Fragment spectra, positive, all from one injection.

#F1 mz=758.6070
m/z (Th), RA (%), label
184.0735, 53, C5H15NO4P+
671.5233, 100, 
672.5249, 37, 
673.5227, 12, 
684.5535, 13, 
685.5628, 3, 
Result: Ion formula probably C43H85NO7P+. The call may need more than this one scan. Elutes at 7.9 min.

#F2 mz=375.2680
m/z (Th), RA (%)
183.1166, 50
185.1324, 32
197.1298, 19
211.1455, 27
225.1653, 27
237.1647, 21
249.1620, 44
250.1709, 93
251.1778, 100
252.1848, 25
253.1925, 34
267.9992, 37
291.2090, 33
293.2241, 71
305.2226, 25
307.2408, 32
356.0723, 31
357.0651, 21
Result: Candidate ion formulas, none certain: C20H40O4P+ 0.09. Elutes at 7.7 min.

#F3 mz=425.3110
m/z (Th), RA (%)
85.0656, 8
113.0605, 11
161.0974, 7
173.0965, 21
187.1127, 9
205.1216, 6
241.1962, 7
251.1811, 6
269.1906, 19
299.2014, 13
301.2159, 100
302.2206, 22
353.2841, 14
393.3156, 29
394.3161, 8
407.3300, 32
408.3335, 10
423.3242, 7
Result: By mass alone: 113.0605 C6H9O2+, 85.0656 C5H9O+. Elutes at 7.5 min.

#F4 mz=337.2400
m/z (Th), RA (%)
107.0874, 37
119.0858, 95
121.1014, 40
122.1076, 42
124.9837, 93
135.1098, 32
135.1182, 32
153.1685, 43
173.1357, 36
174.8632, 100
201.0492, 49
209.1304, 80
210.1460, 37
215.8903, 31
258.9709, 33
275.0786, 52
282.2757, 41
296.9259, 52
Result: By mass alone: 121.1014 C9H13+, 119.0858 C9H11+. Elutes at 7.8 min.

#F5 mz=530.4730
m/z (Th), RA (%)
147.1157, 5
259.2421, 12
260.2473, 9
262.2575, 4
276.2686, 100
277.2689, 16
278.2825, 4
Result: Candidate ion formulas, none certain: C38H60N+ 0.39. Elutes at 7.8 min.

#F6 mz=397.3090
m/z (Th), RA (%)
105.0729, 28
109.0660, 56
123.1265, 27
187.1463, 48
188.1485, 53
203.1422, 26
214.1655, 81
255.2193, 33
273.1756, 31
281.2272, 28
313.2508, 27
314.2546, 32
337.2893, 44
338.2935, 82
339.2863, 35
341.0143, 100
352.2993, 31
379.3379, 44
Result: No annotation. Elutes at 7.7 min.

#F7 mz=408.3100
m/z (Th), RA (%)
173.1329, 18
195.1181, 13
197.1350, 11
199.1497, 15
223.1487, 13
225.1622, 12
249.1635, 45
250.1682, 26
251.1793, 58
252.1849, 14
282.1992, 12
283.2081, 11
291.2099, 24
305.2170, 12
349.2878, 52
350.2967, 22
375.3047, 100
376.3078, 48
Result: By mass alone: 173.1329 C13H17+. Elutes at 7.7 min.

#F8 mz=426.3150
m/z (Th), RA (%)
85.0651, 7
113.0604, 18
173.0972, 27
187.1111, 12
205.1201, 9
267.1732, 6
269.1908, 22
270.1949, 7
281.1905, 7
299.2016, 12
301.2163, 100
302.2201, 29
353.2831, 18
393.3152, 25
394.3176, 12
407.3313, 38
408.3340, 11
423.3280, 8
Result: By mass alone: 113.0604 C6H9O2+, 85.0651 C5H9O+. Elutes at 7.5 min.

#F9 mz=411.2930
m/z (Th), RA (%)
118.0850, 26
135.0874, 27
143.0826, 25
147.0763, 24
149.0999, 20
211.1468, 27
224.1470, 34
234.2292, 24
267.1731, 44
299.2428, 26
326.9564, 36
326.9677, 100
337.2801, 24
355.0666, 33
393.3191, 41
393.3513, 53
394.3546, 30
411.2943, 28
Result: By mass alone: 147.0763 C5H11N2O3+. Elutes at 7.5 min.

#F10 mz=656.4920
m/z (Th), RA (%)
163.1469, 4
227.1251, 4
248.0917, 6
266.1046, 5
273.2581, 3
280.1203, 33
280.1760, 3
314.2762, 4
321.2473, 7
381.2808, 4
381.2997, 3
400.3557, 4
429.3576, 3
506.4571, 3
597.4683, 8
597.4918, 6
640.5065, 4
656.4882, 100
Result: Ion formula probably C39H68NaO6+. The selected precursor is its M+1 isotope peak. Elutes at 7.8 min.

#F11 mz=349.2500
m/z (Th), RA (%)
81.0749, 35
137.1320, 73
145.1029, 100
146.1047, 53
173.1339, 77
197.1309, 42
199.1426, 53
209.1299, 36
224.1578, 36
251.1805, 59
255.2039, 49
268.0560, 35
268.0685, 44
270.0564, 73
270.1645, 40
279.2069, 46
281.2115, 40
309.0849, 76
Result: By mass alone: 137.1320 C10H17+. Elutes at 7.8 min.

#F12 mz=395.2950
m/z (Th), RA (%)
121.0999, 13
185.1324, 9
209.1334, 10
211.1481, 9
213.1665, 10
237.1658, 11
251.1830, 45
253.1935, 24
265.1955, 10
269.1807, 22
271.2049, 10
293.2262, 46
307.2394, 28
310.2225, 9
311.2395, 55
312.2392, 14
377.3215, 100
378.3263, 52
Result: Ion formula probably C27H39O2+. Elutes at 7.8 min.

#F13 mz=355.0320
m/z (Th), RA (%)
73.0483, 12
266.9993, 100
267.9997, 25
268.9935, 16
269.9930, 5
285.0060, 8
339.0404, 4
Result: Likely siloxane background ion. Elutes at 7.6 min.

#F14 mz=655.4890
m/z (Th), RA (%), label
319.2267, 1, C20H31O3+
375.2432, 1, 
655.4910, 100, precursor
Result: Ion formula probably C39H68NaO6+. Elutes at 7.8 min.

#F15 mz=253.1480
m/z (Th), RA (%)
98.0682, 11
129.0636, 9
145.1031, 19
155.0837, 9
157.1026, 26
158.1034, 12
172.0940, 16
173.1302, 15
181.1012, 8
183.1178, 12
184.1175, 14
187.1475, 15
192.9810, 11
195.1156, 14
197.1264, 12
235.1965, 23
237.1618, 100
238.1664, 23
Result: Not annotated. Elutes at 7.5 min.

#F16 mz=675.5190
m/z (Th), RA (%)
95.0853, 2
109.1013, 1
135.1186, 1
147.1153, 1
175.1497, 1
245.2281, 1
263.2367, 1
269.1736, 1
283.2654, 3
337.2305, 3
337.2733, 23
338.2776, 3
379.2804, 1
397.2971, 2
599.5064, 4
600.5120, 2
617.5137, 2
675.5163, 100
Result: By mass alone: 109.1013 C8H13+, 95.0853 C7H11+. Elutes at 7.5 min.

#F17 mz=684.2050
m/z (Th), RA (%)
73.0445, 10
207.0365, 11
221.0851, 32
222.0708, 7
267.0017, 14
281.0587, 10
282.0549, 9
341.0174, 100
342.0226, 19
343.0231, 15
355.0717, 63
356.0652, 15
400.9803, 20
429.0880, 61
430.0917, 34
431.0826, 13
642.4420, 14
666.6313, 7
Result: Likely siloxane background ion. A better scan would help confirm this. Elutes at 7.9 min.

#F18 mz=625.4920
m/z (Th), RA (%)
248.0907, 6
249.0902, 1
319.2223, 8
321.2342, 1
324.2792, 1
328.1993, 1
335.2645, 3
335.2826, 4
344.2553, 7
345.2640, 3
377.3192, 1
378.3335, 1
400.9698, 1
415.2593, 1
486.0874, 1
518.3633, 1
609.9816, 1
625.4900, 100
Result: Candidate ion formulas, none certain: C32H70N2O7P+ 0.09. Elutes at 7.6 min.

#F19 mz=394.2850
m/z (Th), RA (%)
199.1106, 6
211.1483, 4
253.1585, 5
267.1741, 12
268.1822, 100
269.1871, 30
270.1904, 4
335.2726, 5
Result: Candidate ion formulas, none certain: C25H36N3O+ 0.15. Elutes at 7.5 min.

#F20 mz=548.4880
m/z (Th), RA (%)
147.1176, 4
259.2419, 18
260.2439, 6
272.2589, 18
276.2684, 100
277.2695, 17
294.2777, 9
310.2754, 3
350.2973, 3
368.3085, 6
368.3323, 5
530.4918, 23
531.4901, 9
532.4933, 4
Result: Candidate ion formulas, none certain: C31H66NO6+ 0.19. Elutes at 7.8 min.

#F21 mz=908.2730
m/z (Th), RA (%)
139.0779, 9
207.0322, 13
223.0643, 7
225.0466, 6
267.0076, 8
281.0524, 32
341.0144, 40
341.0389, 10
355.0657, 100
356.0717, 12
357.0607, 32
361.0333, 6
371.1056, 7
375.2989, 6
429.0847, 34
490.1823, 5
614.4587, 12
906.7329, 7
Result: Likely siloxane background ion. Elutes at 7.8 min.

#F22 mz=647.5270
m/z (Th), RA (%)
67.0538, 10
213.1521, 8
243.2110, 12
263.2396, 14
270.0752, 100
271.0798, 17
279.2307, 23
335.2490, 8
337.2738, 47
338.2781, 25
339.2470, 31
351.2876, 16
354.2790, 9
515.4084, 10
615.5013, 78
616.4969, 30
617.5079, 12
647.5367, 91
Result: Neutral losses: CH4O to 615.5013. By mass alone: 67.0538 C5H7+. Elutes at 7.5 min.

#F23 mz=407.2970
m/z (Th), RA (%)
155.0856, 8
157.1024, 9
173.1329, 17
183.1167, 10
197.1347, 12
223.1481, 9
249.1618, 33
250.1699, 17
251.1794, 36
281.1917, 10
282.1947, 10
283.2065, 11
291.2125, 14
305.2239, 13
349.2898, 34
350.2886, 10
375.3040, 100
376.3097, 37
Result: By mass alone: 173.1329 C13H17+, 155.0856 C12H11+. Elutes at 7.7 min.

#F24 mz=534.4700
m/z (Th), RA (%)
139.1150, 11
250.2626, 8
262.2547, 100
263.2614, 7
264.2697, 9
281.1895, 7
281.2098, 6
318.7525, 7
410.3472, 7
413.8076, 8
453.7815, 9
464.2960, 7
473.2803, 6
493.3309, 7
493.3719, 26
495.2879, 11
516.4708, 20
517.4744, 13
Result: Candidate ion formulas, none certain: C37H60NO+ 0.11. Elutes at 7.6 min.

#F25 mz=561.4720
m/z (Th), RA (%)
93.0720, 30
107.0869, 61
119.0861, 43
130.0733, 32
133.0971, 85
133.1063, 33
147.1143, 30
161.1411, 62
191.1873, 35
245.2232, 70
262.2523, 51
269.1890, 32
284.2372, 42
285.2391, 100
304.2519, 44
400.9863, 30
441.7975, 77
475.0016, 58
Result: By mass alone: 133.0971 C5H13N2O2+, 119.0861 C9H11+. Elutes at 7.6 min.

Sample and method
Sample origin: Lecanicillium psalliotae
MS platform: Xevo TQ MS
Sample metadata: strain: H35; medium: oats
Dataset: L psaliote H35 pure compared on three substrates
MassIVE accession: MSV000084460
